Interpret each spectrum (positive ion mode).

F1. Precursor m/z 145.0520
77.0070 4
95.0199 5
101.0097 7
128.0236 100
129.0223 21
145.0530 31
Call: Formula candidates: C7H5N4+ (score 0.83, explains 36%). Eluted at 412 s.

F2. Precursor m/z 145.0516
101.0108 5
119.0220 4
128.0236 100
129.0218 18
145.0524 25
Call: Losses from the precursor: NH3 to 128.0236. Formula candidates: C7H5N4+ (score 0.90, explains 37%). The first would be C7H4N4 as [M+H]+. Eluted at 414 s.

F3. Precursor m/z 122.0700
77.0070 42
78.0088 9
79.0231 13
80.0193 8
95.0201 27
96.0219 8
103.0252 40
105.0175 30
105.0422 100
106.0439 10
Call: Losses from the precursor: NH3 to 105.0422. Eluted at 416 s.

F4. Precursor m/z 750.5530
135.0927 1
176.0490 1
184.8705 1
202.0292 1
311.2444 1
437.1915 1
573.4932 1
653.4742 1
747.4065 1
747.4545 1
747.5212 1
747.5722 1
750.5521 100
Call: Tentative composition C41H77NNaO9+. A better scan would help confirm this. Eluted at 425 s.

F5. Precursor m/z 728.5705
133.0752 6
259.2265 14 C15H31O3+
272.2445 13
276.2542 100 C15H34NO3+
277.2593 22
294.2671 13
368.3057 17 C26H40O+•
530.4902 32
531.4950 10
532.5068 7 C35H66NO2+
548.5004 21
549.5003 7 C39H65O+
710.5531 6 C41H76NO8+
711.5568 6
Call: Likely the lipid HexCer 35:2;O3 (C41H77NO9, [M+H]+). A better scan would help confirm this. Eluted at 425 s.

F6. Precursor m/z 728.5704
247.2246 7
259.2272 16 C15H31O3+
272.2463 14
273.2501 7
276.2545 100 C15H34NO3+
277.2571 22
294.2643 12
338.2932 6
368.3085 10 C26H40O+•
530.4907 31
531.4987 8 C32H67O5+
548.5020 15 C35H66NO3+
685.4357 7
710.5611 8
Call: Likely the lipid HexCer 35:2;O3 (C41H77NO9, [M+H]+). A better scan would help confirm this. Eluted at 428 s.

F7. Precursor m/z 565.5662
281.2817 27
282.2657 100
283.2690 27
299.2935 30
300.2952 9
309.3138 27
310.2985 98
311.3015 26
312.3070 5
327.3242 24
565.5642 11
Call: Formula candidates: C36H73N2O2+ (score 0.37, explains 52%). Eluted at 437 s.

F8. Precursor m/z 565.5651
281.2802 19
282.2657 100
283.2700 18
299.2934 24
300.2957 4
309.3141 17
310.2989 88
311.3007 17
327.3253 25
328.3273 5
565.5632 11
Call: Formula candidates: C36H73N2O2+ (score 0.16, explains 52%). Eluted at 440 s.

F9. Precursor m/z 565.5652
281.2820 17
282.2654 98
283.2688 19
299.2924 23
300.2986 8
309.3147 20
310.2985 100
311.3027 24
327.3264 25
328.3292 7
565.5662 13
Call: Formula candidates: C36H73N2O2+ (score 0.26, explains 51%). Eluted at 443 s.

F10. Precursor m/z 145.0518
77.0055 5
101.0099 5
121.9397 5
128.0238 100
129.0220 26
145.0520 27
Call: Formula candidates: C7H5N4+ (score 0.83, explains 34%). Eluted at 448 s.

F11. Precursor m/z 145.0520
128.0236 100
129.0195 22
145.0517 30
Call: Formula candidates: C7H5N4+ (score 0.88, explains 48%). Eluted at 449 s.

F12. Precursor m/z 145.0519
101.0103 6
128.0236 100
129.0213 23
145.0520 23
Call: Formula candidates: C7H5N4+ (score 0.83, explains 36%). Eluted at 451 s.

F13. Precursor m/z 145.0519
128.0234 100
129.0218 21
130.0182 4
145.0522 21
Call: Formula candidates: C7H5N4+ (score 0.14, explains 0%). Eluted at 452 s.

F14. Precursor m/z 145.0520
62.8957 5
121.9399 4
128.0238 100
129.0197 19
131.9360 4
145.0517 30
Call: Formula candidates: C7H5N4+ (score 0.87, explains 42%). Eluted at 483 s.

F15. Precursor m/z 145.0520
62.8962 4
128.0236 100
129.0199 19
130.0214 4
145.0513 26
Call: Formula candidates: C7H5N4+ (score 0.89, explains 46%). Eluted at 485 s.

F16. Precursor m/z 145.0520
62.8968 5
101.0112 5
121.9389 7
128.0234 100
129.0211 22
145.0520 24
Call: Formula candidates: C7H5N4+ (score 0.62, explains 28%). Eluted at 488 s.

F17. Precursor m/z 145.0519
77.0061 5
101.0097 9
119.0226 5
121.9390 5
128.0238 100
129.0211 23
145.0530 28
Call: Formula candidates: C7H5N4+ (score 0.62, explains 26%). Eluted at 490 s.

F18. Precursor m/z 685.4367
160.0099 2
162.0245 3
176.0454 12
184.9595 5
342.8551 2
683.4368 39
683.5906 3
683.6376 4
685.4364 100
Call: Tentative composition C42H63NaO4P+. Another ion of the same compound would help confirm this. Eluted at 503 s.

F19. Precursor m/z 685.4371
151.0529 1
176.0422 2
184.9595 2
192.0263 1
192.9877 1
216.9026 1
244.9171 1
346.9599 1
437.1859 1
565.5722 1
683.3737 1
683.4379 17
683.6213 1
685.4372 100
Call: Tentative composition C42H63NaO4P+. Another ion of the same compound would help confirm this. Eluted at 505 s.

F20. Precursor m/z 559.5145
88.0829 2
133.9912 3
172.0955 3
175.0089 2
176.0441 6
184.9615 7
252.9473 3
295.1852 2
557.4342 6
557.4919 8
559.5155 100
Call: Reads as inorganic or metal-containing ion. A better scan would help confirm this. Eluted at 505 s.

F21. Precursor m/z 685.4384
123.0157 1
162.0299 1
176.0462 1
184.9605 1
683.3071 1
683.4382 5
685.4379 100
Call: Composition C42H63NaO4P+; not identified further. Another ion of the same compound would help confirm this. Eluted at 508 s.

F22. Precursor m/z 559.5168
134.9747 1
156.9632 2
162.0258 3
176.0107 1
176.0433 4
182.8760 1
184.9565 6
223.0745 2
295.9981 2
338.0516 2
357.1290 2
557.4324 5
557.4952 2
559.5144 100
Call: Reads as inorganic or metal-containing ion. A better scan would help confirm this. Eluted at 517 s.

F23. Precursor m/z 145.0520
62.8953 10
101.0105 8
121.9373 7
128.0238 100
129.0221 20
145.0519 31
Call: Formula candidates: C7H5N4+ (score 0.78, explains 32%). Eluted at 521 s.

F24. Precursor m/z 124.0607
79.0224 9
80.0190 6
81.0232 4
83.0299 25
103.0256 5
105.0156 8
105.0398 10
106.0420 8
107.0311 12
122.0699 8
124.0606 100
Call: Tentative composition C3H10NO4+. A better scan would help confirm this. Eluted at 556 s.

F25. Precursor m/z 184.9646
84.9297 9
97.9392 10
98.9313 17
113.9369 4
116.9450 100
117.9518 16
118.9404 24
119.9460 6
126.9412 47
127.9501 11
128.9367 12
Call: Reads as inorganic or metal-containing ion. Eluted at 564 s.

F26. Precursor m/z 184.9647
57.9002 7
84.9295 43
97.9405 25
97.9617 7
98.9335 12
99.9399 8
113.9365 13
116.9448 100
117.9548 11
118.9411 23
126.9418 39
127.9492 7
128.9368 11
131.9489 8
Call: Reads as inorganic or metal-containing ion. Eluted at 566 s.

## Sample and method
Source: Trametes betulina
Instrument: impact HD
Run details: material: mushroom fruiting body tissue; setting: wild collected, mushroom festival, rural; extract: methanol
Data set: Mount Pisgah Mushrooms 2019 Samples
Accession: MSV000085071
